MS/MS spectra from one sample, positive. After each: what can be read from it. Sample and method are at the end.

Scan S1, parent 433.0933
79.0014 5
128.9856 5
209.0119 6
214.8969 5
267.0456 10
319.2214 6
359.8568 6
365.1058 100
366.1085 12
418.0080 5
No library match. Candidate ion formulas, none certain: C19H22NaO8S+ 0.20. RT 0.8 min.

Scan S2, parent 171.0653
55.0183 8 = C3H3O+
55.0547 7 = C4H7+
58.0656 28
67.0546 9 = C5H7+
72.0447 8
72.0811 6
79.0545 6 = C6H7+ (loss of C2H4O4)
83.0493 10 = C5H7O+ (loss of C3H4O3)
83.0856 6 = C6H11+ (loss of C2O4)
84.0446 8
84.9599 14
88.9527 9
89.0710 14
97.0649 100 = C6H9O+ (loss of C2H2O3)
98.0602 13
98.0683 8
98.9842 9
100.1121 54
109.0286 11 = C6H5O2+ (loss of C2H6O2)
111.0441 73 = C6H7O2+ (loss of C2H4O2)
111.0805 8
112.0757 8
125.0598 88 = C7H9O2+ (loss of CH2O2)
126.0550 49
126.0916 11
127.0391 33 = C6H7O3+ (loss of C2H4O)
130.9664 15
138.0553 6
143.0704 7 = C7H11O3+ (loss of CO)
144.0656 10
144.1018 11
148.9773 16
152.0706 7
153.0547 16 = C8H9O3+ (loss of H2O)
153.0656 10
154.0863 9
C8H11O4+; most likely C8H10O4 as [M+H]+. No structure assigned. RT 0.8 min.

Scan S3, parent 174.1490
57.0704 16 = C4H9+
67.0545 11 = C5H7+
68.0499 12 = C4H6N+
69.0702 7 = C5H9+
72.0811 76 = C4H10N+
80.0497 50 = C5H6N+ (loss of C4H14O2)
81.0337 16 = C5H5O+ (loss of C4H15NO)
83.0493 9 = C5H7O+ (loss of C4H13NO)
86.0601 6 = C4H8NO+ (loss of C5H12O)
93.0700 11 = C7H9+ (loss of C2H11NO2)
95.0855 11 = C7H11+ (loss of C2H9NO2)
97.0649 65 = C6H9O+ (loss of C3H11NO)
99.0441 8
100.0757 8 = C5H10NO+ (loss of C4H10O)
100.1121 25 = C6H14N+ (loss of C3H6O2)
108.0445 23
109.1013 13 = C8H13+ (loss of CH7NO2)
111.0440 13
123.0803 6
125.0026 8
126.0549 9
128.0706 16
128.1071 10 = C7H14NO+ (loss of C2H6O)
128.1435 9 = C8H18N+ (loss of CH2O2)
129.0910 78 = C7H13O2+ (loss of C2H7N)
130.0945 9
138.0551 9
139.0754 10
141.0911 100
146.0810 8
147.0916 10
148.0759 8
156.1020 10
158.0811 9
159.1017 6
174.1494 22 = C9H20NO2+ (precursor)
C9H20NO2+; most likely C9H19NO2 as [M+H]+. No structure assigned. RT 1.0 min.

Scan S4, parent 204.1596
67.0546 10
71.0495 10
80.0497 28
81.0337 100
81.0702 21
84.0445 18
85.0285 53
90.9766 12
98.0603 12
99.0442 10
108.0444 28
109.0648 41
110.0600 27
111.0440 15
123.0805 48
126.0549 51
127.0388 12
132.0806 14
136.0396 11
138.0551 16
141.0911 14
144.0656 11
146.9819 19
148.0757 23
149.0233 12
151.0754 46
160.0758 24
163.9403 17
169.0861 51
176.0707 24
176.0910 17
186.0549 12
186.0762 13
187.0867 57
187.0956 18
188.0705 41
Tentative composition C10H22NO3+. RT 1.0 min.

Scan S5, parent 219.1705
81.0339 2
81.0701 10 = C6H9+
83.0857 5 = C6H11+
90.9767 11
91.8920 2
95.0492 5 = C6H7O+
99.0440 7 = C5H7O2+
102.0914 3
111.0806 7 = C7H11O+
113.0599 2
121.0647 2
123.0805 3
125.0599 4
127.0755 3
128.1070 9 = C7H14NO+ (loss of C3H9NO2)
137.0962 3
138.0914 7 = C8H12NO+ (loss of C2H11NO2)
139.0754 37
140.0789 4
155.1065 3
156.1021 100 = C8H14NO2+ (loss of C2H9NO)
157.1057 6
165.0913 12
167.0703 14
172.0755 2
173.0711 3
174.1126 51 = C8H16NO3+ (loss of C2H7N)
175.1160 3
176.0709 3
183.1017 25
184.1050 8
185.0812 5
191.0810 2
201.1023 3
203.0813 4
205.1584 2
C10H23N2O3+; most likely C10H19NO3 as [M+NH4]+. No structure assigned. RT 1.3 min.

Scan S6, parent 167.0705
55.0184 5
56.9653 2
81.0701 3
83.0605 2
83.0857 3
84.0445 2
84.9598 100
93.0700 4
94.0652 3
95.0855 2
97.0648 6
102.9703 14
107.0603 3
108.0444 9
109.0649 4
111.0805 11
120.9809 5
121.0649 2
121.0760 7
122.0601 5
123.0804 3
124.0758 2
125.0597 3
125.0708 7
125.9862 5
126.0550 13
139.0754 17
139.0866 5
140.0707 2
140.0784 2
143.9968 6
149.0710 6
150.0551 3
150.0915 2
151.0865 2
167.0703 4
Composition C9H11O3+; not identified further. Some main peaks are unassigned, so the spectrum may be mixed. RT 1.3 min.

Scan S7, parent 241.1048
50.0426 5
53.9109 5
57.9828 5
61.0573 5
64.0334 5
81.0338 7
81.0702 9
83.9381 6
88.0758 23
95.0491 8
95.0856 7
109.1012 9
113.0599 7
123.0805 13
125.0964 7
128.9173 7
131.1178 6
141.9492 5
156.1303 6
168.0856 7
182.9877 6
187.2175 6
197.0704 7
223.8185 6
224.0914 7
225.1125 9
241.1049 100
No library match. No confident formula. Low-mass fragments fit 131.1178 C6H15N2O+, 125.0964 C8H13O+, 113.0599 C6H9O2+, 109.1012 C8H13+, 95.0856 C7H11+, 88.0758 C4H10NO+, 81.0702 C6H9+. RT 1.3 min.

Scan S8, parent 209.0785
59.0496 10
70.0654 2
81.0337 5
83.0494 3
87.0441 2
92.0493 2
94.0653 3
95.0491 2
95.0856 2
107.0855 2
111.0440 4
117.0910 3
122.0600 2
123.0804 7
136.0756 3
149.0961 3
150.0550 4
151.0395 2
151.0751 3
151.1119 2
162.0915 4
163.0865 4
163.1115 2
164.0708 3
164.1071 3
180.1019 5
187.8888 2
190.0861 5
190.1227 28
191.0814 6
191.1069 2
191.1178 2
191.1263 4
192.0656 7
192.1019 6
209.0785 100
Composition C9H14NaO4+; not identified further. This ion alone may not settle the call. RT 1.3 min.

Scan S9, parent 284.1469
74.0967 1 = C4H12N+
81.0701 1 = C6H9+
89.0597 1 = C4H9O2+
99.0441 1 = C5H7O2+
125.0597 1 = C7H9O2+
153.0913 1 = C9H13O2+
166.1229 1 = C10H16NO+
217.0385 1
267.1228 1
284.1469 100 = C12H23NNaO5+ (precursor)
C12H23NNaO5+; most likely C12H23NO5 as [M+Na]+. No structure assigned. Class: Fatty Acyls. This ion alone may not settle the call. RT 1.3 min.

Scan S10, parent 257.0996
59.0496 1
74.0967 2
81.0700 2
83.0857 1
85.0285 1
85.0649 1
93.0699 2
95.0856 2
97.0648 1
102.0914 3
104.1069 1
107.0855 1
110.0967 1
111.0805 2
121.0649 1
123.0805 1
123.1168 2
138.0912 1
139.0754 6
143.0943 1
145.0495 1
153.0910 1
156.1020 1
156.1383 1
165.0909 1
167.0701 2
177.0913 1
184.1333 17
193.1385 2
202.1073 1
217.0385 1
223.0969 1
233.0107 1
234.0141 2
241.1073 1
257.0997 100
Tentative composition C10H18NaO6+. This ion alone may not settle the call. RT 1.3 min.

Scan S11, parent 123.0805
55.0184 3
55.0547 4
57.0704 3
67.0546 32 = C5H7+ (loss of C3H4O)
68.0498 8
69.0702 2
79.0544 50 = C6H7+ (loss of C2H4O)
80.0496 5
80.0578 6
81.0337 3
81.0701 43 = C6H9+ (loss of C2H2O)
82.0652 3
82.0733 2
83.0605 2
89.0597 4
93.0699 5 = C7H9+ (loss of CH2O)
94.0652 3
95.0492 5 = C6H7O+ (loss of C2H4)
95.0602 2
95.0856 55 = C7H11+ (loss of CO)
96.0444 38
96.0807 6
96.0888 5
97.0286 7
97.0648 2
103.0542 2
105.0699 14 = C8H9+ (loss of H2O)
107.0604 22
108.0443 2
110.0599 2
111.0553 9
112.0393 100
114.0033 2
123.0804 79 = C8H11O+ (precursor)
Composition C8H11O+; not identified further. RT 1.4 min.

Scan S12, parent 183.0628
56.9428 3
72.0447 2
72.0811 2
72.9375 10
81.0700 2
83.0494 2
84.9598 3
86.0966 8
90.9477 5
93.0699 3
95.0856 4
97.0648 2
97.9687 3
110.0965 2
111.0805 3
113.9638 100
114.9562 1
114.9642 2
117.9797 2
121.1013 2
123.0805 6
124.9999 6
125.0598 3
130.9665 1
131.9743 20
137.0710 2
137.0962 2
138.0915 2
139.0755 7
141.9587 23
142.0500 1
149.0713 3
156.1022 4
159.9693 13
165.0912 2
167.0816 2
Tentative composition C7H12NaO4+. Some main peaks are unassigned, so the spectrum may be mixed. RT 1.4 min.

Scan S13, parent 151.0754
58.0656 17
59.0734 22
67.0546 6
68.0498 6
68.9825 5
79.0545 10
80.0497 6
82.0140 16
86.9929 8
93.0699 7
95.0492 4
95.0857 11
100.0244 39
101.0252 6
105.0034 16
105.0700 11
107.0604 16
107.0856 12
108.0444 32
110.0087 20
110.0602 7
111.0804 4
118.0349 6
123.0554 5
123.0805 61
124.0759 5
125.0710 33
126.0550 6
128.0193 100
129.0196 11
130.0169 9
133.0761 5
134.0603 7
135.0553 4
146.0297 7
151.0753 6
Composition C9H11O2+; not identified further. Some main peaks are unassigned, so the spectrum may be mixed. RT 1.4 min.

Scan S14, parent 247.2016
55.0548 3
69.0702 3
70.9050 1
83.0856 14 = C6H11+
95.0128 1
95.0492 2
111.0805 8 = C7H11O+
124.0868 5
125.0959 1
129.0910 2
135.0807 2
139.0753 5
153.0909 3
156.1384 5 = C9H18NO+ (loss of C3H9NO2)
157.0861 7
174.0799 1
175.0965 12
184.1332 100 = C10H18NO2+ (loss of C2H9NO)
185.1368 12
202.1438 13 = C10H20NO3+ (loss of C2H7N)
203.1306 1
213.1121 14
231.1227 9
Tentative composition C12H27N2O3+. RT 2.2 min.

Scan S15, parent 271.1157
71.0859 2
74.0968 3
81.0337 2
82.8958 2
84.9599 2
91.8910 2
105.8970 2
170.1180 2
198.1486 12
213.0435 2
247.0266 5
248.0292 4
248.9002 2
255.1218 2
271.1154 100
Composition C11H20NaO6+; not identified further. This ion alone may not settle the call. RT 2.3 min.

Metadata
Species: Homo sapiens
Acquired on: Q Exactive
Study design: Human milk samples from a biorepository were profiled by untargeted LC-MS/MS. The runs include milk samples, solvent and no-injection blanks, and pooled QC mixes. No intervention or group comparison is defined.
Sample: material: human milk
MassIVE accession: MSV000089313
